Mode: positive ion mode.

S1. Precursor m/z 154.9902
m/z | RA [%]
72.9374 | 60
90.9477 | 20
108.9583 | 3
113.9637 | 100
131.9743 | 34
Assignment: Reads as inorganic or metal-containing ion. RT 92 s.

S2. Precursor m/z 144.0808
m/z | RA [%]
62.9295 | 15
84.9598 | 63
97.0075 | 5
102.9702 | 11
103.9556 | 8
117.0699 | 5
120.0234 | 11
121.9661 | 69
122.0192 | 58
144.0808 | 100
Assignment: Best ion formula, uncertain: C10H10N+. This spectrum alone may not be enough to confirm it. Some main peaks are unassigned, so the spectrum may be mixed. RT 93 s.

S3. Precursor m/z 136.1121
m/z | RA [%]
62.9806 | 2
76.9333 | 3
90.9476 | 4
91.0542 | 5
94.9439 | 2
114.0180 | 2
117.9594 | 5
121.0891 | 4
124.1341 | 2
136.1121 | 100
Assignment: The ion is C9H14N+. RT 93 s.

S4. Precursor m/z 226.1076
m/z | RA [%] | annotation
53.0807 | 4 | 
55.0548 | 11 | C4H7+ (C7H9NO4 lost)
90.9767 | 6 | 
101.0599 | 28 | C5H9O2+ (C6H7NO2 lost)
126.0548 | 64 | C6H8NO2+ (C5H8O2 lost)
129.1685 | 6 | 
157.0604 | 41 | 
165.9480 | 4 | 
179.9689 | 6 | 
226.1076 | 100 | C11H16NO4+ precursor
Assignment: Best ion formula, uncertain: C11H16NO4+. This scan alone may not settle the call. RT 94 s.
Candidates for C11H15NO4 [M+H]+, with the chance of each: Cc1c(O)c(=O)ccn1C1CCC(CO)O1, p=0.20; none of these, p=0.80

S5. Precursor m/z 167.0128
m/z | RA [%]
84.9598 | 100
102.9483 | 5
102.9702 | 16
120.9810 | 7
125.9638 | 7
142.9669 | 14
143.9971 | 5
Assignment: Reads as inorganic or metal-containing ion. RT 102 s.

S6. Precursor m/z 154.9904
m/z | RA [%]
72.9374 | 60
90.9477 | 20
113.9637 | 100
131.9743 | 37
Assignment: Reads as inorganic or metal-containing ion. RT 113 s.

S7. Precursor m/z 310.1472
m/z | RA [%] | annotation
52.9675 | 3 | 
85.9148 | 3 | 
100.0215 | 18 | C4H6NS+
109.0617 | 4 | 
146.0270 | 73 | C5H8NO2S+ (C11H16O lost)
238.8015 | 4 | 
310.1469 | 100 | C16H24NO3S+ precursor
Assignment: Best ion formula, uncertain: C16H24NO3S+. This scan alone may not settle the call. RT 115 s.

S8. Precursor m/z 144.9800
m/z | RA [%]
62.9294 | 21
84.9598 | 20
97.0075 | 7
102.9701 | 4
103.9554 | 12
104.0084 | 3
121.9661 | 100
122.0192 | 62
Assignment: Reads as inorganic or metal-containing ion. RT 120 s.

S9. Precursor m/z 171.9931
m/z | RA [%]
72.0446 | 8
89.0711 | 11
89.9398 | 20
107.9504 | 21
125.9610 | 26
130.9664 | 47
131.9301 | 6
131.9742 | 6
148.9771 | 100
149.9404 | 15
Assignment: Reads as inorganic or metal-containing ion. RT 123 s.

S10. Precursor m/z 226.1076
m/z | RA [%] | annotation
55.0547 | 13 | C4H7+ (C7H9NO4 lost)
59.9797 | 5 | 
101.0597 | 27 | C5H9O2+ (C6H7NO2 lost)
126.0550 | 62 | C6H8NO2+ (C5H8O2 lost)
142.0948 | 7 | 
157.0611 | 39 | 
226.1075 | 100 | C11H16NO4+ precursor
Assignment: Best ion formula, uncertain: C11H16NO4+. RT 125 s.
Candidates for C11H15NO4 [M+H]+, with the chance of each: 5-(3-hydroxy-2-methyl-4-oxo-1-pyridinyl)pentanoic acid, Cc1c(O)c(=O)ccn1CCCCC(=O)O, p=0.35; none of these, p=0.65

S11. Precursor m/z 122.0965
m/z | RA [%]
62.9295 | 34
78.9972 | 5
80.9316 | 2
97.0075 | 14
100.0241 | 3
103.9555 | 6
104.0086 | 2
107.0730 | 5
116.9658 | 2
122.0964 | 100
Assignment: Best ion formula, uncertain: C8H12N+. RT 125 s.

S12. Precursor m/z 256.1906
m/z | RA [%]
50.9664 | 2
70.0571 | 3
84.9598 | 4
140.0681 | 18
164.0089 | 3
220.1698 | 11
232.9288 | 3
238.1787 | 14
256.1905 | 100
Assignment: Best ion formula, uncertain: C14H26NO3+. This scan alone may not settle the call. RT 128 s.

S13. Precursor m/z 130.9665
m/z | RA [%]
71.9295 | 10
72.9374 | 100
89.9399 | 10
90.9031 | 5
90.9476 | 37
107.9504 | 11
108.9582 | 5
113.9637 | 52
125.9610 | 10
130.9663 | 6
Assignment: Reads as inorganic or metal-containing ion. RT 129 s.

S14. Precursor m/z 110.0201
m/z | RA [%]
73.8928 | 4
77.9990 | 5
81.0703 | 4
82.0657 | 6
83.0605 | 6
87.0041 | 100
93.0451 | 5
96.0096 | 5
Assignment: Reads as magnesium adduct ion (MgC2H4N3O+). This scan alone may not settle the call. RT 130 s.

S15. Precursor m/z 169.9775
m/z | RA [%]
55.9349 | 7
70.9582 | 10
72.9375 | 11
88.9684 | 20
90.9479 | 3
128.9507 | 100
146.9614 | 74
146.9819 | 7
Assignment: Reads as inorganic or metal-containing ion. RT 132 s.

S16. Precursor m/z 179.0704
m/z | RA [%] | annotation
56.9652 | 19 | 
58.0657 | 3 | 
91.0543 | 3 | C7H7+ (C3H4O3 lost)
97.9916 | 8 | 
119.0494 | 8 | C8H7O+ (C2H4O2 lost)
123.0439 | 27 | C7H7O2+ (C3H4O lost)
151.0757 | 6 | C9H11O2+ (CO lost)
155.9753 | 10 | 
161.0601 | 11 | C10H9O2+ (H2O lost)
179.0705 | 100 | C10H11O3+ precursor
Assignment: Ion C10H11O3+, likely [M+H]+ of C10H10O3; structure open. RT 132 s.
Candidates for C10H10O3 [M+H]+, with the chance of each: 5,6-dihydroxy-2-methyl-2,3-dihydroinden-1-one, CC1Cc2cc(O)c(O)cc2C1=O, p=0.09; Coniferyl aldehyde, COc1cc(C=CC=O)ccc1O, p=0.05; none of these, p=0.86

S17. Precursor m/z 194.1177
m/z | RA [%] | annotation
58.0656 | 20 | C3H8N+ (C8H8O2 lost)
71.9523 | 8 | 
107.0492 | 2 | 
111.9684 | 9 | 
129.9787 | 4 | 
130.9889 | 2 | 
135.0440 | 59 | C8H7O2+ (C3H9N lost)
194.1175 | 100 | C11H16NO2+ precursor
Assignment: Ion C11H16NO2+, likely [M]+ of C11H16NO2; structure open. RT 133 s.
Candidates for C11H16NO2 [M]+, with the chance of each: (4-carboxyphenyl)methyl-trimethylazanium, C[N+](C)(C)Cc1ccc(C(=O)O)cc1, p=0.48; (3-carboxyphenyl)methyl-trimethylazanium, C[N+](C)(C)Cc1cccc(C(=O)O)c1, p=0.03; none of these, p=0.49

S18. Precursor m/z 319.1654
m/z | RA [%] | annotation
50.9131 | 2 | 
60.9660 | 2 | 
70.0657 | 2 | C4H8N+
119.0603 | 3 | C7H7N2+
176.0465 | 2 | 
219.1129 | 25 | C12H15N2O2+ (C5H8O2 lost)
287.9715 | 2 | 
319.1651 | 100 | C17H23N2O4+ precursor
Assignment: Best ion formula, uncertain: C17H23N2O4+. This scan alone may not settle the call. RT 133 s.

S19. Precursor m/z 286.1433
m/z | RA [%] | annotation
186.0912 | 50 | C12H12NO+ (C5H8O2 lost)
227.8744 | 7 | 
229.8128 | 8 | 
257.9287 | 6 | 
286.1435 | 100 | C17H20NO3+ precursor
Assignment: Ion C17H20NO3+, likely [M+H]+ of C17H19NO3; structure open. RT 133 s.

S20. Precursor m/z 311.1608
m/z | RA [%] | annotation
55.0548 | 3 | C4H7+
83.0496 | 2 | C5H7O+
101.0600 | 9 | C5H9O2+
111.0552 | 3 | C5H7N2O+
125.8757 | 2 | 
149.0719 | 2 | C8H9N2O+ (C7H14O4 lost)
193.0972 | 4 | C10H13N2O2+ (C5H10O3 lost)
211.1079 | 25 | C10H15N2O3+ (C5H8O2 lost)
291.7608 | 2 | 
311.1604 | 100 | C15H23N2O5+ precursor
Assignment: Best ion formula, uncertain: C15H23N2O5+. This scan alone may not settle the call. RT 137 s.

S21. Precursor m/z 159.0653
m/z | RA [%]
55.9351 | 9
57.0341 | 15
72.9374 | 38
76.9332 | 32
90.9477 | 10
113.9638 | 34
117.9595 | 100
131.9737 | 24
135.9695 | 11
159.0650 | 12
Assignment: Reads as inorganic or metal-containing ion. This scan alone may not settle the call. RT 139 s.

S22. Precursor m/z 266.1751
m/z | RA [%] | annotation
63.8826 | 2 | 
125.8971 | 2 | 
176.1439 | 2 | C12H18N+ (C3H6O3 lost)
204.1382 | 15 | C13H18NO+ (C2H6O2 lost)
249.0311 | 2 | 
266.1748 | 100 | C15H24NO3+ precursor
Assignment: Ion C15H24NO3+, likely [M+H]+ of C15H23NO3; structure open. RT 139 s.

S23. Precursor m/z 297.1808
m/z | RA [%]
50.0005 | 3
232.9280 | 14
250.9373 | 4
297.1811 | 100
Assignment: Reads as inorganic or metal-containing ion. This scan alone may not settle the call. RT 142 s.

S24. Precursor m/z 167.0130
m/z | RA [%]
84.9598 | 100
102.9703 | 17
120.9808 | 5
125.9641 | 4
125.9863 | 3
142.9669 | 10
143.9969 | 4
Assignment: Reads as inorganic or metal-containing ion. RT 143 s.

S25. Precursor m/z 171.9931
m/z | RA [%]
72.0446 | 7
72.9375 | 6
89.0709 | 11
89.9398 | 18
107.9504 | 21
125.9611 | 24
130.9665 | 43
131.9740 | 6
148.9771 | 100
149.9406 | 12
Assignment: Reads as inorganic or metal-containing ion. RT 144 s.

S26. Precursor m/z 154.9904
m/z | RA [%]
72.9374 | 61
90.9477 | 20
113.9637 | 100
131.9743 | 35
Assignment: Reads as inorganic or metal-containing ion. RT 147 s.

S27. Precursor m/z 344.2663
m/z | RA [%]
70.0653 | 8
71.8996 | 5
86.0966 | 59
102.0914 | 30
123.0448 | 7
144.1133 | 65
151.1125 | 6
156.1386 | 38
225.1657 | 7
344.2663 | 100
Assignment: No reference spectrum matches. Ranked ion formulas (unconfirmed): C16H34N5O3+ (score 0.10, explains 82%). Low-mass fragments fit 156.1386 C9H18NO+, 144.1133 C6H14N3O+, 123.0448 C7H7O2+, 102.0914 C5H12NO+, 86.0966 C5H12N+, 70.0653 C4H8N+. Often a marker: 86.0966 (leucine or isoleucine immonium); isomers are possible. RT 149 s.

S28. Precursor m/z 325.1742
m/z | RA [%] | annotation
55.0570 | 5 | 
101.0602 | 8 | C5H9O2+
120.9444 | 7 | 
146.0926 | 14 | 
164.8268 | 6 | 
180.1017 | 48 | C10H14NO2+ (C6H11NO3 lost)
225.1247 | 10 | 
325.1753 | 100 | C16H25N2O5+ precursor
Assignment: Best ion formula, uncertain: C16H25N2O5+. This scan alone may not settle the call. RT 152 s.

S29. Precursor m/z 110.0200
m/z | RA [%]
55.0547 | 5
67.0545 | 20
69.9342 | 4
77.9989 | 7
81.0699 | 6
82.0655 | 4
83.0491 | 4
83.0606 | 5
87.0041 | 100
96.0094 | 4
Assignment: Reads as magnesium adduct ion (MgC2H4N3O+). This scan alone may not settle the call. RT 152 s.

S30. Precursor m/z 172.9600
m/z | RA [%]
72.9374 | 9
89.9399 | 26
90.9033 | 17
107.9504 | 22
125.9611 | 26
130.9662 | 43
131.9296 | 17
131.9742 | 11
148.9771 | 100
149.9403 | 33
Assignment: Reads as inorganic or metal-containing ion. RT 156 s.

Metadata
Organism: Rattus norvegicus
Instrument: Q Exactive
Material: cecum
Extract: 50% MeOH
Method: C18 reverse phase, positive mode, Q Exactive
Setting: site MI
Study: CMI - SEED - Cecum Metabolomics
Accession: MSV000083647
